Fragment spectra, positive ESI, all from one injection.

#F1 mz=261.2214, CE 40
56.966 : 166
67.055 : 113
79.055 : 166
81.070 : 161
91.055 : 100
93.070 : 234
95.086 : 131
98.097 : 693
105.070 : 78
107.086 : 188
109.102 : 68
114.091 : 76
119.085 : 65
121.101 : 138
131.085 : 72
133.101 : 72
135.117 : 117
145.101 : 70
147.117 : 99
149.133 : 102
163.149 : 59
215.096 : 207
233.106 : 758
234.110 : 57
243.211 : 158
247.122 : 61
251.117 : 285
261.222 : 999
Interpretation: Composition C18H29O+; not identified further. The spectrum may be mixed. Eluted at 7.2 min.

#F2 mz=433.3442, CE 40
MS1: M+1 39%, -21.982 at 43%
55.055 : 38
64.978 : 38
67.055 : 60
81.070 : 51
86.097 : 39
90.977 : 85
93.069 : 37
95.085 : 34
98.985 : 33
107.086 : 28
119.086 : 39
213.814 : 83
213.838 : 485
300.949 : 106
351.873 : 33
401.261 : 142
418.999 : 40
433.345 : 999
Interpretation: Best ion formula, uncertain: C29H46NaO+. This ion alone may not settle the call. Eluted at 7.2 min.

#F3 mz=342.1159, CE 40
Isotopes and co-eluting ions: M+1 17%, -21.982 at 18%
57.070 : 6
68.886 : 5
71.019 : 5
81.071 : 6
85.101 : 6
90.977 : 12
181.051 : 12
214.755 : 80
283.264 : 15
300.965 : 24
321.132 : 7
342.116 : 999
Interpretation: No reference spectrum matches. No formula scored well. Fragments with one fitting formula: 85.101 C6H13+, 81.071 C6H9+, 57.070 C4H9+. Eluted at 7.2 min.

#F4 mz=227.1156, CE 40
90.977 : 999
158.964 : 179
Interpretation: Composition C12H16N2NaO+; not identified further. This ion alone may not settle the call. Much of the strong signal is not assigned to this ion. The spectrum may be mixed. Eluted at 7.2 min.

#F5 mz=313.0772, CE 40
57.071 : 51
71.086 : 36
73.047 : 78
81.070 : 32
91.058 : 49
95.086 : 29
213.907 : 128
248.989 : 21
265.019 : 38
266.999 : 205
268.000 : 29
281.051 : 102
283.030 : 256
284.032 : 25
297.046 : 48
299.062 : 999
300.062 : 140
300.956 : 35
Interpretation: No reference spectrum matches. No formula scored well. Fragments with one fitting formula: 57.071 C4H9+. The spectrum may be mixed. Eluted at 7.3 min.

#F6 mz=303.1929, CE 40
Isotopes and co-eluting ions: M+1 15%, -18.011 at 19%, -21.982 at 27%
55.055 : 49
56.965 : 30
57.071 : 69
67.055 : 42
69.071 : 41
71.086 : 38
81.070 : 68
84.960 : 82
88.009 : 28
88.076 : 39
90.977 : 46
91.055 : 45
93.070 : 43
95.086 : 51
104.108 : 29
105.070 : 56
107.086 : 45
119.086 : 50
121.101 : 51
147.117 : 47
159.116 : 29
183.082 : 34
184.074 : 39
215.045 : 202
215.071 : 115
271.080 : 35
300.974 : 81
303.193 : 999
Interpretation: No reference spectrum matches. No formula scored well. Fragments with one fitting formula: 147.117 C11H15+, 119.086 C9H11+, 107.086 C8H11+, 105.070 C8H9+, 95.086 C7H11+, 93.070 C7H9+, 91.055 C7H7+, 88.076 C4H10NO+, 81.070 C6H9+, 71.086 C5H11+, 69.071 C5H9+, 67.055 C5H7+, 57.071 C4H9+, 55.055 C4H7+. Possible markers: 91.055 (benzyl or tropylium). Eluted at 7.3 min.

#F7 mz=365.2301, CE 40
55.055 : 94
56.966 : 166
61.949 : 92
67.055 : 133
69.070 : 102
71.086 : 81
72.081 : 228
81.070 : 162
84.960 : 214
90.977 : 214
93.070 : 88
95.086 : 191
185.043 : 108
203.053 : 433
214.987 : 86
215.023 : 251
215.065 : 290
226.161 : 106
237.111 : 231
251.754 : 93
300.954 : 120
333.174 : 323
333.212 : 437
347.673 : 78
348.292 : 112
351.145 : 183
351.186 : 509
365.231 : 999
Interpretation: Composition C19H34NaO5+; not identified further. This ion alone may not settle the call. The spectrum may be mixed. Eluted at 7.3 min.

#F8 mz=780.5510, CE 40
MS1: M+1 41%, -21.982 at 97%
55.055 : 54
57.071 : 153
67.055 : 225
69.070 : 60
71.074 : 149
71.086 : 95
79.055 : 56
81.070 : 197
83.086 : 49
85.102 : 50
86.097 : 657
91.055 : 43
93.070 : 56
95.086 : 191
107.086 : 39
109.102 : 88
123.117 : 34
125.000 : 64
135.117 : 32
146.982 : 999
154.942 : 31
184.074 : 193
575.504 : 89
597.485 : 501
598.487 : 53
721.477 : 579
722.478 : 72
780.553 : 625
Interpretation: C42H80NNaO8P+; most likely C42H80NO8P as [M+Na]+. No structure assigned. (p = 0.90). Eluted at 7.3 min.
Peak formulas, by exact mass: 55.055 = C4H7+ | 57.071 = C4H9+ | 67.055 = C5H7+ | 69.070 = C5H9+ | 71.086 = C5H11+ | 79.055 = C6H7+ | 81.070 = C6H9+ | 83.086 = C6H11+ | 85.102 = C6H13+ | 86.097 = C5H12N+ | 91.055 = C7H7+ | 93.070 = C7H9+ | 95.086 = C7H11+ | 109.102 = C8H13+ | 146.982 = C2H5NaO4P+ | 780.553 = C42H80NNaO8P+ (precursor)

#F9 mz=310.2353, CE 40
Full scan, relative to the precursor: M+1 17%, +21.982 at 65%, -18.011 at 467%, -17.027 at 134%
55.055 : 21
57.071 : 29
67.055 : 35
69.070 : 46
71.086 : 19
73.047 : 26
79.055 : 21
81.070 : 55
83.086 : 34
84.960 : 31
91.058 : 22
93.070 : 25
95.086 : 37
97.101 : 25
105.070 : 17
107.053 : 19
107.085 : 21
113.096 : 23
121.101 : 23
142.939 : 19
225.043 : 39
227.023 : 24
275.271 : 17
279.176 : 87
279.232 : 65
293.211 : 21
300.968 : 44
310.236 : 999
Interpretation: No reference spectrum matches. No formula scored well. Fragments with one fitting formula: 113.096 C7H13O+, 107.085 C8H11+, 105.070 C8H9+, 97.101 C7H13+, 95.086 C7H11+, 93.070 C7H9+, 83.086 C6H11+, 81.070 C6H9+, 79.055 C6H7+, 71.086 C5H11+, 69.070 C5H9+, 67.055 C5H7+, 57.071 C4H9+. Eluted at 7.3 min.

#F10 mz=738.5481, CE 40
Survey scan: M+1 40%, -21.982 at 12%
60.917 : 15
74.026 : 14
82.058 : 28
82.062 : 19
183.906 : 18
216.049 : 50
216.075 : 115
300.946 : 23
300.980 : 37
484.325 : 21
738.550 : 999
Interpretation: Best ion formula, uncertain: C40H77NNaO9+. A better scan would help confirm this. Eluted at 7.3 min.

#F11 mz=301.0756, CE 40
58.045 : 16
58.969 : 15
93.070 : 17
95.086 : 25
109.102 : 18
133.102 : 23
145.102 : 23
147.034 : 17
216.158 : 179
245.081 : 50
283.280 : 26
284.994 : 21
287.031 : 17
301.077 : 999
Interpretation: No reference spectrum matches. No formula scored well. Fragments with one fitting formula: 133.102 C10H13+, 109.102 C8H13+, 95.086 C7H11+, 93.070 C7H9+. The spectrum may be mixed. Eluted at 7.3 min.

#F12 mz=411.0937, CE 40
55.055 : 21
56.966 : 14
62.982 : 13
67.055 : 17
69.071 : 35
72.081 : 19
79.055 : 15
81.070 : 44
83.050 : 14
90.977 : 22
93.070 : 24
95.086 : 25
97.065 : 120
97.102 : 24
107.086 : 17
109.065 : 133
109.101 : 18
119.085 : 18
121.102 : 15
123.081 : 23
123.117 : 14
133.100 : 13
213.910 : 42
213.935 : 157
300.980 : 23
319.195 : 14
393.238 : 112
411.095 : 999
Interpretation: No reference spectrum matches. No formula scored well. Fragments with one fitting formula: 123.117 C9H15+, 123.081 C8H11O+, 119.085 C9H11+, 109.101 C8H13+, 109.065 C7H9O+, 107.086 C8H11+, 97.102 C7H13+, 97.065 C6H9O+, 95.086 C7H11+, 93.070 C7H9+, 83.050 C5H7O+, 81.070 C6H9+, 79.055 C6H7+, 72.081 C4H10N+, 69.071 C5H9+, 67.055 C5H7+, 55.055 C4H7+. The spectrum may be mixed. Eluted at 7.3 min.

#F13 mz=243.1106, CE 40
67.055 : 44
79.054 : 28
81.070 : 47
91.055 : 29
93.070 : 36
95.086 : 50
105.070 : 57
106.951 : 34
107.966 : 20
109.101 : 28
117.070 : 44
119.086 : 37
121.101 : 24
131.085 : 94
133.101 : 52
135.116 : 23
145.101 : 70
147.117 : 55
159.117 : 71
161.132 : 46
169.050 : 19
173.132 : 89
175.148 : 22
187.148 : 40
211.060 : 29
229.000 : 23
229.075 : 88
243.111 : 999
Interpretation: [M+Na]+ of C12H16N2O2; best candidate, uncertain: O=c1cccc2n1CC1CC2CN(CO)C1. This ion alone may not settle the call. (p = 0.61) The spectrum may be mixed. Eluted at 7.3 min.
Peak formulas, by exact mass: 67.055 = C5H7+ | 79.054 = C6H7+ | 81.070 = C6H9+ | 91.055 = C7H7+ | 93.070 = C7H9+ | 95.086 = C7H11+ | 105.070 = C8H9+ | 109.101 = C8H13+ | 117.070 = C9H9+ | 119.086 = C9H11+ | 121.101 = C9H13+ | 131.085 = C10H11+ | 133.101 = C10H13+ | 135.116 = C10H15+ | 145.101 = C11H13+ (loss of CH3N2NaO2) | 147.117 = C11H15+ (loss of CHN2NaO2) | 159.117 = C12H15+ (loss of HN2NaO2) | 169.050 = C9H8NNaO+• | 243.111 = C12H16N2NaO2+ (precursor)

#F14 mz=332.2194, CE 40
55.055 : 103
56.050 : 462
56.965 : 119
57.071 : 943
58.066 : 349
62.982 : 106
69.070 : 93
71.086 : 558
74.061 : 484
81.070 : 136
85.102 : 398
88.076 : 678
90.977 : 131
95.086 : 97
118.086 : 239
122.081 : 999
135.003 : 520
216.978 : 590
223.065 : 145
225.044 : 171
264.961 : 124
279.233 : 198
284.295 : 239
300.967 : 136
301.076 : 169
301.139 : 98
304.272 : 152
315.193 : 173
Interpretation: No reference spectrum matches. No formula scored well. Fragments with one fitting formula: 122.081 C4H12NO3+, 118.086 C5H12NO2+, 95.086 C7H11+, 88.076 C4H10NO+, 85.102 C6H13+, 81.070 C6H9+, 74.061 C3H8NO+, 71.086 C5H11+, 69.070 C5H9+, 58.066 C3H8N+, 57.071 C4H9+, 56.050 C3H6N+, 55.055 C4H7+. The spectrum may be mixed. Eluted at 7.3 min.

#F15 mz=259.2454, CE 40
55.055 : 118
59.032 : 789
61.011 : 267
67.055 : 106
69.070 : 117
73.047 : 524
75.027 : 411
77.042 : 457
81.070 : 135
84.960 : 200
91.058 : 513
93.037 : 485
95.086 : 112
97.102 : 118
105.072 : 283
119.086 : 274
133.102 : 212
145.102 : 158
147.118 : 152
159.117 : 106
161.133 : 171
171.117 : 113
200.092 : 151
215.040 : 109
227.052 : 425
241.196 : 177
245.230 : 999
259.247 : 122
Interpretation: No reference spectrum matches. No formula scored well. Fragments with one fitting formula: 55.055 C4H7+. The spectrum may be mixed. Eluted at 7.3 min.

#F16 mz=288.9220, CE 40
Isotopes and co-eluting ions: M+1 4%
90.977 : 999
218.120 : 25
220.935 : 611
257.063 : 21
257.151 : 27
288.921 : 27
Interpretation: Likely inorganic or metal-containing ion. (p = 0.80). Eluted at 7.3 min.

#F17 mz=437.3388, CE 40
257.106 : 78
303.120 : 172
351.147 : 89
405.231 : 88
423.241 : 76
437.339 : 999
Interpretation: Composition C28H46NaO2+; not identified further. This ion alone may not settle the call. The spectrum may be mixed. Eluted at 7.3 min.

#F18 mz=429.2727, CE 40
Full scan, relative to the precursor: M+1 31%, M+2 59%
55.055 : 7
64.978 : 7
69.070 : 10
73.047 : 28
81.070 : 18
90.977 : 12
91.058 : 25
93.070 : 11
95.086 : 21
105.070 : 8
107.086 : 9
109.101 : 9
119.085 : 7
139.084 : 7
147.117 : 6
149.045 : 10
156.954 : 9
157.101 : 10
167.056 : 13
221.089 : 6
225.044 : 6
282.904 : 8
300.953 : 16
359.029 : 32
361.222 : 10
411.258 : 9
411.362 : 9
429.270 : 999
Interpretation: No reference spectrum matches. No formula scored well. Fragments with one fitting formula: 157.101 C12H13+, 149.045 C5H9O5+, 147.117 C11H15+, 119.085 C9H11+, 109.101 C8H13+, 107.086 C8H11+, 105.070 C8H9+, 95.086 C7H11+, 93.070 C7H9+, 81.070 C6H9+, 69.070 C5H9+, 55.055 C4H7+. Eluted at 7.3 min.

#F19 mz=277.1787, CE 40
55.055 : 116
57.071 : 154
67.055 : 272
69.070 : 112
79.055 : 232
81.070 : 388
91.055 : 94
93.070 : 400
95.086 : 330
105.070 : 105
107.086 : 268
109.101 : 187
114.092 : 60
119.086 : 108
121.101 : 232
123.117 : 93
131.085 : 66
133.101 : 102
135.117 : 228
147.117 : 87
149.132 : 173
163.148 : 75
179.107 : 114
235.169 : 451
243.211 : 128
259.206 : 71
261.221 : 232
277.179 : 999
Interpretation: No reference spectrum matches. No formula scored well. Losses from the precursor: C2H2O to 235.169. Fragments with one fitting formula: 163.148 C12H19+, 149.132 C11H17+, 147.117 C11H15+, 135.117 C10H15+, 133.101 C10H13+, 123.117 C9H15+, 121.101 C9H13+, 119.086 C9H11+, 114.092 C6H12NO+, 109.101 C8H13+, 107.086 C8H11+, 105.070 C8H9+, 95.086 C7H11+, 93.070 C7H9+, 91.055 C7H7+, 81.070 C6H9+, 79.055 C6H7+, 69.070 C5H9+, 67.055 C5H7+, 57.071 C4H9+, 55.055 C4H7+. Possible markers: 91.055 (benzyl or tropylium). The spectrum may be mixed. Eluted at 7.3 min.

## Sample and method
Organism or sample type: Triticum aestivum
Mass spectrometer: Thermo Q Exactive HF-X Orbitrap
Sample: extract: 80% methanol; material: grain; method: positive polarity, C18; strain: Zhoumai 22; sample source: wheat grains; cultivar: ZM22
Study: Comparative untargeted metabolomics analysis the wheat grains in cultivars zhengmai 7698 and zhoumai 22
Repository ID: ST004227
